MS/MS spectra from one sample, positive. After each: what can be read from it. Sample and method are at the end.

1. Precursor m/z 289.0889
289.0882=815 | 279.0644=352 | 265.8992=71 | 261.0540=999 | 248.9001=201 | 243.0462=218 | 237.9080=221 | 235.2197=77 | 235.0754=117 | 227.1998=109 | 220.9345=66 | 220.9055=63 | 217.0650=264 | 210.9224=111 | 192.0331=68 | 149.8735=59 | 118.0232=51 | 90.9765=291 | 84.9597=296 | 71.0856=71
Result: Ion formula probably C10H18NaO8+. This spectrum alone may not be enough to confirm it. Some main peaks are unassigned, so the spectrum may be mixed. tR 1.2 min.

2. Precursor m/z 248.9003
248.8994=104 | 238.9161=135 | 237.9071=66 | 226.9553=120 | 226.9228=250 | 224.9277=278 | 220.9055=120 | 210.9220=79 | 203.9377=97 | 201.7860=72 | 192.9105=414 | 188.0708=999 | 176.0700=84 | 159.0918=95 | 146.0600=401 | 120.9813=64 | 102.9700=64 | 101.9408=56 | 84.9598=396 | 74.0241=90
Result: Reads as inorganic or metal-containing ion. Estimated probability 0.80. tR 1.5 min.

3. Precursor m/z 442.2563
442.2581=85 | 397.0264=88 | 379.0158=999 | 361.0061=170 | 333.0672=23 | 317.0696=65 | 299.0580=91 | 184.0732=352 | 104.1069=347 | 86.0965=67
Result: Ion formula probably C19H41NO8P+. Some main peaks are unassigned, so the spectrum may be mixed. tR 3.4 min.

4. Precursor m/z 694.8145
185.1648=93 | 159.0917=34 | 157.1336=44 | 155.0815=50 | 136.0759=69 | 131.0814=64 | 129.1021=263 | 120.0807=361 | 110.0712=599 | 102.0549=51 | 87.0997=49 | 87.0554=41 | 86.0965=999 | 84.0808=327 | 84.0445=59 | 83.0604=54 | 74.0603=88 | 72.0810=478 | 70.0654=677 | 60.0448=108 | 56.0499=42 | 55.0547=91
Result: Small ions: 155.0815 C7H11N2O2+, 136.0759 C8H10NO+, 131.0814 C5H11N2O2+, 129.1021 C6H13N2O+, 120.0807 C8H10N+, 110.0712 C5H8N3+, 102.0549 C4H8NO2+, 86.0965 C5H12N+, 84.0808 C5H10N+, 84.0445 C4H6NO+, 83.0604 C4H7N2+, 74.0603 C3H8NO+, 72.0810 C4H10N+, 70.0654 C4H8N+, 60.0448 C2H6NO+, 55.0547 C4H7+. Commonly read as 120.0807 (phenylalanine immonium), 110.0712 (histidine immonium), 86.0965 (leucine or isoleucine immonium), though other structures fit. No formula scored well. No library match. tR 4.3 min.

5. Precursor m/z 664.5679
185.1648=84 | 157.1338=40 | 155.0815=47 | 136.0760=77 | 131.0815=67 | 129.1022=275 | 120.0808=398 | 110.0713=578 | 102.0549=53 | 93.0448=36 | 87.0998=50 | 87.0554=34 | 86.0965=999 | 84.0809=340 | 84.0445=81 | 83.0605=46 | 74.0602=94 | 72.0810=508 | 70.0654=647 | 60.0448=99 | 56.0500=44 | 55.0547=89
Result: Small ions: 136.0760 C8H10NO+, 131.0815 C5H11N2O2+, 129.1022 C6H13N2O+, 120.0808 C8H10N+, 110.0713 C5H8N3+, 102.0549 C4H8NO2+, 86.0965 C5H12N+, 84.0809 C5H10N+, 84.0445 C4H6NO+, 74.0602 C3H8NO+, 72.0810 C4H10N+, 70.0654 C4H8N+, 60.0448 C2H6NO+, 55.0547 C4H7+. Commonly read as 120.0808 (phenylalanine immonium), 110.0713 (histidine immonium), 86.0965 (leucine or isoleucine immonium), though other structures fit. No formula scored well. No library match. tR 4.4 min.

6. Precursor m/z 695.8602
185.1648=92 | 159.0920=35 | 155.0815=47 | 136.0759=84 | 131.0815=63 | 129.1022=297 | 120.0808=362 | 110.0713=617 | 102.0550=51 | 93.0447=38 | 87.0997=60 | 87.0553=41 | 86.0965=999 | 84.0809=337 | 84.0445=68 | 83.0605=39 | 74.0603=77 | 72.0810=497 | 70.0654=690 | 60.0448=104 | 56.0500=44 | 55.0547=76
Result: Small ions: 136.0759 C8H10NO+, 131.0815 C5H11N2O2+, 129.1022 C6H13N2O+, 120.0808 C8H10N+, 110.0713 C5H8N3+, 102.0550 C4H8NO2+, 86.0965 C5H12N+, 84.0809 C5H10N+, 84.0445 C4H6NO+, 74.0603 C3H8NO+, 72.0810 C4H10N+, 70.0654 C4H8N+, 60.0448 C2H6NO+, 55.0547 C4H7+. Commonly read as 120.0808 (phenylalanine immonium), 110.0713 (histidine immonium), 86.0965 (leucine or isoleucine immonium), though other structures fit. No formula scored well. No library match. tR 4.4 min.

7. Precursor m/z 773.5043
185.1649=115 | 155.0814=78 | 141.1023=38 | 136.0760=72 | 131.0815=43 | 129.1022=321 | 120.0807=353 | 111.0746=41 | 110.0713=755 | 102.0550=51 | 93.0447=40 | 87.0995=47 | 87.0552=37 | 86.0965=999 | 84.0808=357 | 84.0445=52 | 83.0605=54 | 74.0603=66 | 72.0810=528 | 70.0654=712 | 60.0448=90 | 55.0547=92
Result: Small ions: 155.0814 C7H11N2O2+, 136.0760 C8H10NO+, 129.1022 C6H13N2O+, 120.0807 C8H10N+, 110.0713 C5H8N3+, 102.0550 C4H8NO2+, 86.0965 C5H12N+, 84.0808 C5H10N+, 84.0445 C4H6NO+, 83.0605 C4H7N2+, 74.0603 C3H8NO+, 72.0810 C4H10N+, 70.0654 C4H8N+, 60.0448 C2H6NO+, 55.0547 C4H7+. Commonly read as 120.0807 (phenylalanine immonium), 110.0713 (histidine immonium), 86.0965 (leucine or isoleucine immonium), though other structures fit. No formula scored well. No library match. tR 4.4 min.

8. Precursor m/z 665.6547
185.1647=77 = C10H21N2O+ | 157.1339=44 = C8H17N2O+ | 155.0814=53 = C7H11N2O2+ | 141.1022=36 | 136.0759=91 = C8H10NO+ | 131.0816=60 = C5H11N2O2+ | 129.1022=276 = C6H13N2O+ | 120.0808=388 = C8H10N+ | 110.0713=598 | 102.0549=54 = C4H8NO2+ | 87.0998=58 | 87.0553=53 = C3H7N2O+ | 86.0965=999 = C5H12N+ | 84.0809=361 = C5H10N+ | 84.0446=64 = C4H6NO+ | 83.0604=49 = C4H7N2+ | 74.0603=91 = C3H8NO+ | 72.0810=525 = C4H10N+ | 70.0654=696 = C4H8N+ | 60.0448=132 = C2H6NO+ | 56.0499=48 = C3H6N+ | 55.0547=95 = C4H7+
Result: Ion formula C42H85N2O3+; adduct and structure open. Class: Fatty Acyls. A better scan would help confirm this. Estimated probability 0.93. tR 4.4 min.

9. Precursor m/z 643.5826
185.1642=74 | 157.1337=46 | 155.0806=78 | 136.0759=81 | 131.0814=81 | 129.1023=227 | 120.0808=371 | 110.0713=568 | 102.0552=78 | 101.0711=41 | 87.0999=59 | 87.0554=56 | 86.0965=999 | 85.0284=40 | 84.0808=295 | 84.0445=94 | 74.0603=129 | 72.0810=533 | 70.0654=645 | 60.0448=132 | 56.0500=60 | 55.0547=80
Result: Small ions: 136.0759 C8H10NO+, 131.0814 C5H11N2O2+, 129.1023 C6H13N2O+, 120.0808 C8H10N+, 110.0713 C5H8N3+, 102.0552 C4H8NO2+, 87.0554 C3H7N2O+, 86.0965 C5H12N+, 84.0808 C5H10N+, 84.0445 C4H6NO+, 74.0603 C3H8NO+, 72.0810 C4H10N+, 70.0654 C4H8N+, 60.0448 C2H6NO+, 56.0500 C3H6N+, 55.0547 C4H7+. Commonly read as 120.0808 (phenylalanine immonium), 110.0713 (histidine immonium), 86.0965 (leucine or isoleucine immonium), though other structures fit. No formula scored well. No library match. tR 4.4 min.

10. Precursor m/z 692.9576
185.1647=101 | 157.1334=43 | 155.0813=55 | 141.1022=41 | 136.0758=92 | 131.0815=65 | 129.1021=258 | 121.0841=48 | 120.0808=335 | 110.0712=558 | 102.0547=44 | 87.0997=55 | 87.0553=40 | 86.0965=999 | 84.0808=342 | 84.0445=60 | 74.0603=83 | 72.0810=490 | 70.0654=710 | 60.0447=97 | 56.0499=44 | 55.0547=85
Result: Small ions: 155.0813 C7H11N2O2+, 136.0758 C8H10NO+, 131.0815 C5H11N2O2+, 129.1021 C6H13N2O+, 120.0808 C8H10N+, 110.0712 C5H8N3+, 86.0965 C5H12N+, 84.0808 C5H10N+, 84.0445 C4H6NO+, 74.0603 C3H8NO+, 72.0810 C4H10N+, 70.0654 C4H8N+, 60.0447 C2H6NO+, 55.0547 C4H7+. Commonly read as 120.0808 (phenylalanine immonium), 110.0712 (histidine immonium), 86.0965 (leucine or isoleucine immonium), though other structures fit. No formula scored well. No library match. tR 4.4 min.

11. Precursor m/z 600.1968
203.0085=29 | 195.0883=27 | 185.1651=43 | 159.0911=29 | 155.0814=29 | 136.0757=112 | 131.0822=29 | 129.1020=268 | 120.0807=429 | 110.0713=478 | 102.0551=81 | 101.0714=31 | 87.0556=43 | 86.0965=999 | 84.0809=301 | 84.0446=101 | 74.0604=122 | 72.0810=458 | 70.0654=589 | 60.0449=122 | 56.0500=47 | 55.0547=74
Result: Small ions: 136.0757 C8H10NO+, 129.1020 C6H13N2O+, 120.0807 C8H10N+, 110.0713 C5H8N3+, 102.0551 C4H8NO2+, 86.0965 C5H12N+, 84.0809 C5H10N+, 84.0446 C4H6NO+, 74.0604 C3H8NO+, 72.0810 C4H10N+, 70.0654 C4H8N+, 60.0449 C2H6NO+, 55.0547 C4H7+. Commonly read as 120.0807 (phenylalanine immonium), 110.0713 (histidine immonium), 86.0965 (leucine or isoleucine immonium), though other structures fit. Formula candidates: C32H30N3O9+, score 0.10. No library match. tR 4.5 min.

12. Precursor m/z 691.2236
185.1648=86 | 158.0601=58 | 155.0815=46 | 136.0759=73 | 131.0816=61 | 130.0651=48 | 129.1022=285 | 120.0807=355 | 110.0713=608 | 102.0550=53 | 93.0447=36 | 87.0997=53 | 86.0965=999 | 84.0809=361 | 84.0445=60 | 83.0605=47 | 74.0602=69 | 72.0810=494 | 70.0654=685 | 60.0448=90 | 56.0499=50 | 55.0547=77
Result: Small ions: 136.0759 C8H10NO+, 131.0816 C5H11N2O2+, 129.1022 C6H13N2O+, 120.0807 C8H10N+, 110.0713 C5H8N3+, 102.0550 C4H8NO2+, 86.0965 C5H12N+, 84.0809 C5H10N+, 84.0445 C4H6NO+, 74.0602 C3H8NO+, 72.0810 C4H10N+, 70.0654 C4H8N+, 60.0448 C2H6NO+, 55.0547 C4H7+. Commonly read as 120.0807 (phenylalanine immonium), 110.0713 (histidine immonium), 86.0965 (leucine or isoleucine immonium), though other structures fit. No formula scored well. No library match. tR 4.5 min.

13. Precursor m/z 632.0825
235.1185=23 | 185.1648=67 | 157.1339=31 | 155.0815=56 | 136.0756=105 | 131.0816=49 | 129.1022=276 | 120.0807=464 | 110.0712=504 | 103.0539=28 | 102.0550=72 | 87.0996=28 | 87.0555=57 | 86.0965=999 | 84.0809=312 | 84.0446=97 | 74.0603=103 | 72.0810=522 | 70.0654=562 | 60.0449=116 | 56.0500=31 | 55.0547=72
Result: Small ions: 155.0815 C7H11N2O2+, 136.0756 C8H10NO+, 129.1022 C6H13N2O+, 120.0807 C8H10N+, 110.0712 C5H8N3+, 102.0550 C4H8NO2+, 87.0555 C3H7N2O+, 86.0965 C5H12N+, 84.0809 C5H10N+, 84.0446 C4H6NO+, 74.0603 C3H8NO+, 72.0810 C4H10N+, 70.0654 C4H8N+, 60.0449 C2H6NO+, 55.0547 C4H7+. Commonly read as 120.0807 (phenylalanine immonium), 110.0712 (histidine immonium), 86.0965 (leucine or isoleucine immonium), though other structures fit. No formula scored well. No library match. tR 4.5 min.

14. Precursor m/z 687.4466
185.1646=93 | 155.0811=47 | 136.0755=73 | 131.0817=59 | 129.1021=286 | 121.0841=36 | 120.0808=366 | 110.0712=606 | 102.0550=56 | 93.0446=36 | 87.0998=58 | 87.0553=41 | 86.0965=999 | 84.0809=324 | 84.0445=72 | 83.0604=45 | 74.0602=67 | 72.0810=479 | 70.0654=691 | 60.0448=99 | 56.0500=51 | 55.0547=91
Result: Small ions: 136.0755 C8H10NO+, 131.0817 C5H11N2O2+, 129.1021 C6H13N2O+, 120.0808 C8H10N+, 110.0712 C5H8N3+, 102.0550 C4H8NO2+, 86.0965 C5H12N+, 84.0809 C5H10N+, 84.0445 C4H6NO+, 74.0602 C3H8NO+, 72.0810 C4H10N+, 70.0654 C4H8N+, 60.0448 C2H6NO+, 56.0500 C3H6N+, 55.0547 C4H7+. Commonly read as 120.0808 (phenylalanine immonium), 110.0712 (histidine immonium), 86.0965 (leucine or isoleucine immonium), though other structures fit. No formula scored well. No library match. tR 4.5 min.

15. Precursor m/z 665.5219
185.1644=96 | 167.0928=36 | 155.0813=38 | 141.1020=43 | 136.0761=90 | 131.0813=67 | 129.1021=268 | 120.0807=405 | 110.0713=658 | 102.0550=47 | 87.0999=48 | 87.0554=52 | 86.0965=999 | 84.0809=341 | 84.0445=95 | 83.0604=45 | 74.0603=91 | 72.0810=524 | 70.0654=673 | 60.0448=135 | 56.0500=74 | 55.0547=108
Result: Small ions: 136.0761 C8H10NO+, 131.0813 C5H11N2O2+, 129.1021 C6H13N2O+, 120.0807 C8H10N+, 110.0713 C5H8N3+, 87.0554 C3H7N2O+, 86.0965 C5H12N+, 84.0809 C5H10N+, 84.0445 C4H6NO+, 74.0603 C3H8NO+, 72.0810 C4H10N+, 70.0654 C4H8N+, 60.0448 C2H6NO+, 56.0500 C3H6N+, 55.0547 C4H7+. Commonly read as 120.0807 (phenylalanine immonium), 110.0713 (histidine immonium), 86.0965 (leucine or isoleucine immonium), though other structures fit. No formula scored well. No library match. tR 4.5 min.

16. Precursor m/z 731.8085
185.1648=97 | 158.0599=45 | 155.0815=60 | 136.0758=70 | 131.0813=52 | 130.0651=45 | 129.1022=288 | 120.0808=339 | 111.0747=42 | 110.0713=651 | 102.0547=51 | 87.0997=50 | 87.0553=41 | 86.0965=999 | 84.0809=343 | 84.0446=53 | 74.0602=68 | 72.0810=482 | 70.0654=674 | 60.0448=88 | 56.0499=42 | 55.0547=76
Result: Small ions: 155.0815 C7H11N2O2+, 136.0758 C8H10NO+, 131.0813 C5H11N2O2+, 129.1022 C6H13N2O+, 120.0808 C8H10N+, 110.0713 C5H8N3+, 102.0547 C4H8NO2+, 86.0965 C5H12N+, 84.0809 C5H10N+, 84.0446 C4H6NO+, 74.0602 C3H8NO+, 72.0810 C4H10N+, 70.0654 C4H8N+, 60.0448 C2H6NO+, 55.0547 C4H7+. Commonly read as 120.0808 (phenylalanine immonium), 110.0713 (histidine immonium), 86.0965 (leucine or isoleucine immonium), though other structures fit. No formula scored well. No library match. tR 4.5 min.

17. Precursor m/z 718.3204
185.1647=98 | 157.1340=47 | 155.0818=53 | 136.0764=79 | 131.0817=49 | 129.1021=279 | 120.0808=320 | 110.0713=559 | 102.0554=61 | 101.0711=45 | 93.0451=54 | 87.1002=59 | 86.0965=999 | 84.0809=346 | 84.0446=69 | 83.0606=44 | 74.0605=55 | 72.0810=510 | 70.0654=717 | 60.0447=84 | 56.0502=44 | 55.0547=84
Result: Small ions: 155.0818 C7H11N2O2+, 136.0764 C8H10NO+, 129.1021 C6H13N2O+, 120.0808 C8H10N+, 110.0713 C5H8N3+, 102.0554 C4H8NO2+, 93.0451 C5H5N2+, 86.0965 C5H12N+, 84.0809 C5H10N+, 84.0446 C4H6NO+, 74.0605 C3H8NO+, 72.0810 C4H10N+, 70.0654 C4H8N+, 60.0447 C2H6NO+, 55.0547 C4H7+. Commonly read as 120.0808 (phenylalanine immonium), 110.0713 (histidine immonium), 86.0965 (leucine or isoleucine immonium), though other structures fit. No formula scored well. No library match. tR 4.5 min.

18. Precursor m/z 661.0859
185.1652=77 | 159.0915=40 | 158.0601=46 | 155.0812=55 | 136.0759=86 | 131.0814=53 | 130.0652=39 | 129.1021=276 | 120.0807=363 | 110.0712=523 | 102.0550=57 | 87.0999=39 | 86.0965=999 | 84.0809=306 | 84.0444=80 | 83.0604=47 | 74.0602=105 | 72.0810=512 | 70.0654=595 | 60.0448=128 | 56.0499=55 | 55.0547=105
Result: Small ions: 155.0812 C7H11N2O2+, 136.0759 C8H10NO+, 131.0814 C5H11N2O2+, 129.1021 C6H13N2O+, 120.0807 C8H10N+, 110.0712 C5H8N3+, 102.0550 C4H8NO2+, 86.0965 C5H12N+, 84.0809 C5H10N+, 84.0444 C4H6NO+, 74.0602 C3H8NO+, 72.0810 C4H10N+, 70.0654 C4H8N+, 60.0448 C2H6NO+, 56.0499 C3H6N+, 55.0547 C4H7+. Commonly read as 120.0807 (phenylalanine immonium), 110.0712 (histidine immonium), 86.0965 (leucine or isoleucine immonium), though other structures fit. No formula scored well. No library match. tR 4.6 min.

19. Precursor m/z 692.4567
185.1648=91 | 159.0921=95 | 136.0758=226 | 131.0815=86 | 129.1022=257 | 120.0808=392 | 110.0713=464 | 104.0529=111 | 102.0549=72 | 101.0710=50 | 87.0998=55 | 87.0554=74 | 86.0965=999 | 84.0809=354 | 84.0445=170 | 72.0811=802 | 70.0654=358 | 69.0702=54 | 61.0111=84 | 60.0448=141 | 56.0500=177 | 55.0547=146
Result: Small ions: 159.0921 C10H11N2+, 136.0758 C8H10NO+, 131.0815 C5H11N2O2+, 129.1022 C6H13N2O+, 120.0808 C8H10N+, 110.0713 C5H8N3+, 102.0549 C4H8NO2+, 87.0554 C3H7N2O+, 86.0965 C5H12N+, 84.0809 C5H10N+, 84.0445 C4H6NO+, 72.0811 C4H10N+, 70.0654 C4H8N+, 69.0702 C5H9+, 60.0448 C2H6NO+, 56.0500 C3H6N+, 55.0547 C4H7+. Commonly read as 136.0758 (tyrosine immonium), 120.0808 (phenylalanine immonium), 110.0713 (histidine immonium), though other structures fit. No formula scored well. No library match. tR 4.6 min.

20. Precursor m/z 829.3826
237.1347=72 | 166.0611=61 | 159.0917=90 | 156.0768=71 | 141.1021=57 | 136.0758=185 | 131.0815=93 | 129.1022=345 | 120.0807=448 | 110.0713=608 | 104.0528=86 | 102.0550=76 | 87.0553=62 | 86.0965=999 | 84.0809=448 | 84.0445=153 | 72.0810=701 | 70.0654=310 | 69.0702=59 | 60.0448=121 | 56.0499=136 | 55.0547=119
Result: Small ions: 159.0917 C10H11N2+, 156.0768 C6H10N3O2+, 141.1021 C7H13N2O+, 136.0758 C8H10NO+, 131.0815 C5H11N2O2+, 129.1022 C6H13N2O+, 120.0807 C8H10N+, 110.0713 C5H8N3+, 102.0550 C4H8NO2+, 87.0553 C3H7N2O+, 86.0965 C5H12N+, 84.0809 C5H10N+, 84.0445 C4H6NO+, 72.0810 C4H10N+, 70.0654 C4H8N+, 69.0702 C5H9+, 60.0448 C2H6NO+, 56.0499 C3H6N+, 55.0547 C4H7+. Commonly read as 136.0758 (tyrosine immonium), 120.0807 (phenylalanine immonium), 110.0713 (histidine immonium), though other structures fit. No formula scored well. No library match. tR 4.6 min.

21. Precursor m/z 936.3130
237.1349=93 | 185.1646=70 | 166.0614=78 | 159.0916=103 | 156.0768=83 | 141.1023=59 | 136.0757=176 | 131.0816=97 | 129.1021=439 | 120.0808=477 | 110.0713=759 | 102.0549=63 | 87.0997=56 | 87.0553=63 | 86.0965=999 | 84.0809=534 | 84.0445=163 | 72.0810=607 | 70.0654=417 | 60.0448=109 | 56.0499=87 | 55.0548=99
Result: Small ions: 159.0916 C10H11N2+, 156.0768 C6H10N3O2+, 141.1023 C7H13N2O+, 136.0757 C8H10NO+, 131.0816 C5H11N2O2+, 129.1021 C6H13N2O+, 120.0808 C8H10N+, 110.0713 C5H8N3+, 102.0549 C4H8NO2+, 87.0553 C3H7N2O+, 86.0965 C5H12N+, 84.0809 C5H10N+, 84.0445 C4H6NO+, 72.0810 C4H10N+, 70.0654 C4H8N+, 60.0448 C2H6NO+, 56.0499 C3H6N+, 55.0548 C4H7+. Commonly read as 136.0757 (tyrosine immonium), 120.0808 (phenylalanine immonium), 110.0713 (histidine immonium), though other structures fit. No formula scored well. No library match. tR 4.6 min.

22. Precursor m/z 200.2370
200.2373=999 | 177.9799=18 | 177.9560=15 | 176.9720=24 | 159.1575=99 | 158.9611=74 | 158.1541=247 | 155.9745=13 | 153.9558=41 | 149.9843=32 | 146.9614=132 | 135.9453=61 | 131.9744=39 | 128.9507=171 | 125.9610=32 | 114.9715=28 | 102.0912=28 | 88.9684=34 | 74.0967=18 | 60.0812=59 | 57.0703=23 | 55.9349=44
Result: Ion formula probably C13H30N+. tR 4.7 min.
